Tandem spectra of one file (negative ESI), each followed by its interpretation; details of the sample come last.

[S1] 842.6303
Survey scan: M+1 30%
strong (>30%): 335.2973 [C22H39O2-] 782.6104 [C45H85NO7P- loss of C2H4O2] 307.2654 [C20H35O2-] 279.2342 [C18H31O2-]
medium (5-30%): 309.2816 [C20H37O2-] 281.2500 [C18H33O2-] 796.6625 464.3166 [C23H47NO6P-] 305.2498 [C20H33O2-] 89.0235 634.6105 755.5579 152.9960 [C3H6O5P-]
weak (<5%): 335.2516 504.2624 419.2576 [C21H40O6P-] 119.0347 [C4H7O4-] 113.0234
Call: A weak lead: PC O-38:3, C46H88NO7P, [M+HCOO]-. Estimated probability 0.51. Observed at 752 s. Collision energy 25.

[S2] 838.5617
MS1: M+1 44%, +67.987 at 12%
strong (>30%): 307.2656 [C20H35O2-] 255.2342 [C16H31O2-] 303.2342 [C20H31O2-] 702.5458 770.5703 283.2639
medium (5-30%): 778.6044 309.2819 281.2521 480.3104 [C23H47NO7P-]
weak (<5%): 254.0791 [C6H18NNaO6P-] 603.9552 203.9409 347.3002 274.0813 349.3081 464.3191 296.3622
Call: Probably PE 38:2, C43H82NO8P, as [M-H+HCOONa]-. Another ion of the same compound would help confirm this. Estimated probability 0.87. Observed at 753 s. Collision energy 25.

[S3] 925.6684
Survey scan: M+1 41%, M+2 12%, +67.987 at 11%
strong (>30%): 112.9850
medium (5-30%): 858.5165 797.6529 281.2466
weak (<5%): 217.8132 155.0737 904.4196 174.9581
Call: Ion formula probably C49H95N2NaO10P-. Another ion of the same compound would help confirm this. Observed at 753 s. Collision energy 25.

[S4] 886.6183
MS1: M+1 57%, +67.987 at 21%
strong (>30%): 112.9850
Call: Composition C46H90NNaO11P-; not identified further. Another ion of the same compound would help confirm this. Observed at 753 s. Collision energy 25.

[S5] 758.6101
strong (>30%): 281.2496 [C18H33O2-] 295.2653 [C19H35O2-]
medium (5-30%): 309.2811 [C20H37O2-] 297.2808 [C19H37O2-] 283.2651 [C18H35O2-]
weak (<5%): 494.3694
Call: Likely formula C43H86NO7P ([M-H]-, ion C43H85NO7P-). Likely class: Glycerophospholipids. Estimated probability 0.93. The spectrum may be mixed. Observed at 753 s. Collision energy 25.

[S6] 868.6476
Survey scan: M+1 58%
strong (>30%): 303.2342 [C20H31O2-] 808.6258 [C47H87NO7P- loss of C2H4O2] 335.2972 [C22H39O2-] 361.3131 [C24H41O2-]
medium (5-30%): 333.2813 [C22H37O2-] 522.3953 [C27H57NO6P-] 331.2673 307.2654 [C20H35O2-] 279.2343 [C18H31O2-] 464.3203 490.3380 281.2502 [C18H33O2-]
weak (<5%): 259.2438 [C19H31-] 540.4575 [C32H63NO3P-] 116.1386 89.0668 354.9273 638.8377
Call: Likely formula C48H90NO7P ([M+HCOO]-, ion C49H91NO9P-). Likely class: Glycerophospholipids. Estimated probability 0.89. Observed at 754 s. Collision energy 25.

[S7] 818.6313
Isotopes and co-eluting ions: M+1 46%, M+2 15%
strong (>30%): 281.2496 [C18H33O2-] 758.6104 [C43H85NO7P- loss of C2H4O2]
medium (5-30%): 309.2809 [C20H37O2-] 494.3621 [C25H53NO6P-]
weak (<5%): 253.2171 [C16H29O2-]
Call: A weak lead: PC O-36:1, C44H88NO7P, [M+HCOO]-. Estimated probability 0.61. Observed at 755 s. Collision energy 25.

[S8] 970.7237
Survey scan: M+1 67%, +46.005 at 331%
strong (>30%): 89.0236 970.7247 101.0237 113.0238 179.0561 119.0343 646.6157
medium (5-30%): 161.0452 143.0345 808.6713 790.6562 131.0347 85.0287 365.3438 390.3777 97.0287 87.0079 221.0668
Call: Composition C54H100NO13-; not identified further. Observed at 756 s. Collision energy 25.

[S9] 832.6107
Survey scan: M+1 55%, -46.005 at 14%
strong (>30%): 772.6431 281.2496 [C18H33O2-]
medium (5-30%): 283.2650 [C18H35O2-] 168.0428 [C4H11NO4P-] 309.2811 [C20H37O2-] 255.2336 [C16H31O2-] 282.2532 269.2499 [C17H33O2-] 78.9583
Call: Composition C45H87NO10P-; not identified further. Likely class: Glycerophospholipids. Estimated probability 0.98. Observed at 758 s. Collision energy 25.

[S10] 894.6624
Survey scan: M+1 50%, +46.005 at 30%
strong (>30%): 329.2498 [C22H33O2-] 834.6428 [C49H89NO7P- loss of C2H4O2]
medium (5-30%): 361.3134 522.3951 [C27H57NO6P-] 285.2606 [C21H33-] 281.2500 [C18H33O2-] 303.2365 645.8252 108.1235 78.9584 [O3P-] 231.0055
Call: A weak lead: PC O-42:5, C50H92NO7P, [M+HCOO]-. Estimated probability 0.67. Observed at 758 s. Collision energy 25.

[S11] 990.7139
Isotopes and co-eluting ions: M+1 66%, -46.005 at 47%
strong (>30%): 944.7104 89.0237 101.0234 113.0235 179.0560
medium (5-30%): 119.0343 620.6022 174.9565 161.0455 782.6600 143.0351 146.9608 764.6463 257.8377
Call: Composition C53H100NO15-; not identified further. Observed at 759 s. Collision energy 25.

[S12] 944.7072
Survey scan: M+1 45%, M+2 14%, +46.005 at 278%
strong (>30%): 89.0236 101.0236 944.7098 [C52H98NO13- (precursor)] 113.0238 [C5H5O3-] 179.0558 [C6H11O6-] 119.0344 [C4H7O4-] 620.6021 [C40H78NO3-]
medium (5-30%): 161.0455 [C6H9O5-] 143.0345 [C6H7O4-] 782.6552 [C46H88NO8- loss of C6H10O5] 131.0345 [C5H7O4-] 764.6469 339.3302 85.0288 [C4H5O2-] 97.0289 [C5H5O2-] 301.9490 87.0078 221.0686
Call: Composition C52H98NO13-; not identified further. Likely class: Sphingolipids. Estimated probability 0.98. Observed at 759 s. Collision energy 25.

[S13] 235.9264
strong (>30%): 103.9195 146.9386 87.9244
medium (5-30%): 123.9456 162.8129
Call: Likely inorganic or metal-containing ion. Estimated probability 0.80. Observed at 761 s. Collision energy 25.

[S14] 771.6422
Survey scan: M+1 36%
strong (>30%): 771.6419 [C44H88N2O6P- (precursor)] 168.0429 [C4H11NO4P-]
medium (5-30%): 78.9582
weak (<5%): 308.2684 281.2490 [C18H33O2-] 307.2660 [C20H35O2-] 282.2528
Call: Likely formula C44H89N2O6P ([M-H]-, ion C44H88N2O6P-). Likely class: Sphingolipids. Estimated probability 0.82. Observed at 762 s. Collision energy 25.

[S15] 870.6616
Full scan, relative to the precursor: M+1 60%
strong (>30%): 335.2969 [C22H39O2-] 810.6394 [C47H89NO7P- loss of C2H4O2] 365.3423
medium (5-30%): 783.5948 [C45H84O8P- loss of C4H9NO] 152.9955 [C3H6O5P-] 361.3127 [C24H41O2-] 501.3350 78.9582 281.2486 [C18H33O2-] 283.2635 492.3498 279.2323 640.7278 437.4717 278.8854 118.0009 262.1914 357.1201
Call: A weak lead: PC O-40:3, C48H92NO7P, [M+HCOO]-. This scan alone may not settle the call. Estimated probability 0.52. Observed at 762 s. Collision energy 25.

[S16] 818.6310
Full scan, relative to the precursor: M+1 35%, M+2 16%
strong (>30%): 281.2496 [C18H33O2-] 758.6107 [C43H85NO7P- loss of C2H4O2]
medium (5-30%): 309.2813 [C20H37O2-] 357.2833 494.3636 [C25H53NO6P-]
weak (<5%): 255.2345 [C16H31O2-]
Call: A weak lead: PC O-36:1, C44H88NO7P, [M+HCOO]-. Estimated probability 0.61. Observed at 762 s. Collision energy 25.

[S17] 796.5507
strong (>30%): 281.2498 [C18H33O2-] 168.0428
medium (5-30%): 728.5653 333.2815 [C22H37O2-] 78.9582 305.2495 [C20H33O2-] 309.2822 283.2654 [C18H35O2-] 464.3154 [C23H47NO6P-] 335.2984
weak (<5%): 311.2956 [C20H39O2-]
Call: Probably PE O-36:2, C41H80NO7P, as [M-H+HCOONa]-. Another ion of the same compound would help confirm this. Estimated probability 0.90. Observed at 763 s. Collision energy 25.

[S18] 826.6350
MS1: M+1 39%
strong (>30%): 281.2496 [C18H33O2-] 337.3128 [C22H41O2-] 309.2808 [C20H37O2-]
medium (5-30%): 826.6376 [C47H89NO8P- (precursor)] 253.2186 [C16H29O2-] 255.2338 [C16H31O2-] 363.3286 [C24H43O2-]
weak (<5%): 168.0428 [C4H11NO4P-] 365.3443 [C24H45O2-]
Call: Ion formula probably C47H89NO8P-. Likely class: Glycerophospholipids. Estimated probability 0.85. Observed at 763 s. Collision energy 25.

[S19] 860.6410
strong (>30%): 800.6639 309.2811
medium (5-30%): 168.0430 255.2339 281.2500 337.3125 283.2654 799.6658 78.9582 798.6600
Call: Ion formula probably C47H91NO10P-. The spectrum may be mixed. Observed at 763 s. Collision energy 25.

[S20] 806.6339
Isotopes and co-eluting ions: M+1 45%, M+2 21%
strong (>30%): 269.2494 [C17H33O2-] 746.6084 [C42H85NO7P- loss of C2H4O2] 255.2339 [C16H31O2-]
medium (5-30%): 281.2503 [C18H33O2-] 494.3632 [C25H53NO6P-] 301.8971 357.2823 282.2538 297.2809 [C19H37O2-]
weak (<5%): 330.2542 578.8119 430.0831
Call: A weak lead: PC O-35:0, C43H88NO7P, [M+HCOO]-. Estimated probability 0.59. Observed at 763 s. Collision energy 25.

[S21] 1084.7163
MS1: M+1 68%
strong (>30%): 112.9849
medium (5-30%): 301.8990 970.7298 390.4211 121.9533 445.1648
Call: Composition C56H103NNaO17-; not identified further. Another ion of the same compound would help confirm this. Observed at 764 s. Collision energy 25.

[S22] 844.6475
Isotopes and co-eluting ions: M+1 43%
strong (>30%): 335.2970 [C22H39O2-] 784.6279
medium (5-30%): 307.2657 [C20H35O2-] 279.2346 [C18H31O2-] 757.5776 [C43H82O8P- loss of C4H9NO] 339.3280 [C22H43O2-] 281.2499 [C18H33O2-] 152.9955 [C3H6O5P-] 475.3212 [C25H48O6P-] 466.3325 [C23H49NO6P-] 283.2657 [C18H35O2-] 78.9582
Call: A weak lead: PC O-38:2, C46H90NO7P, [M+HCOO]-. Estimated probability 0.63. Observed at 764 s. Collision energy 25.

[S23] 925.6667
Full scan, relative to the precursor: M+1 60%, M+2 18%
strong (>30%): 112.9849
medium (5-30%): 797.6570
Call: Composition C49H95N2NaO10P-; not identified further. Another ion of the same compound would help confirm this. Observed at 766 s. Collision energy 25.

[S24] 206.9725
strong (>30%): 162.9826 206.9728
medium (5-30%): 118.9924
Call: Likely inorganic or metal-containing ion. This scan alone may not settle the call. Estimated probability 0.73. Observed at 768 s. Collision energy 25.

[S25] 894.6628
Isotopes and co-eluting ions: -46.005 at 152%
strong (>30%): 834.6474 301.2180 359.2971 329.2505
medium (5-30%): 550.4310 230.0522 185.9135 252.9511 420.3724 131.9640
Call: Composition C51H93NO9P-; not identified further. This scan alone may not settle the call. Observed at 768 s. Collision energy 25.

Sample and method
Species: Homo sapiens
Acquired on: ABI Sciex 6600 TripleTOF
Study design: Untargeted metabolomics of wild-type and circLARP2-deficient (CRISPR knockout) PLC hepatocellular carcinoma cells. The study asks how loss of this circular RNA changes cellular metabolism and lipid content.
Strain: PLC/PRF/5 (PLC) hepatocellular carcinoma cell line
Material: Cultured cells
Genotype: circLARP2 knockout
This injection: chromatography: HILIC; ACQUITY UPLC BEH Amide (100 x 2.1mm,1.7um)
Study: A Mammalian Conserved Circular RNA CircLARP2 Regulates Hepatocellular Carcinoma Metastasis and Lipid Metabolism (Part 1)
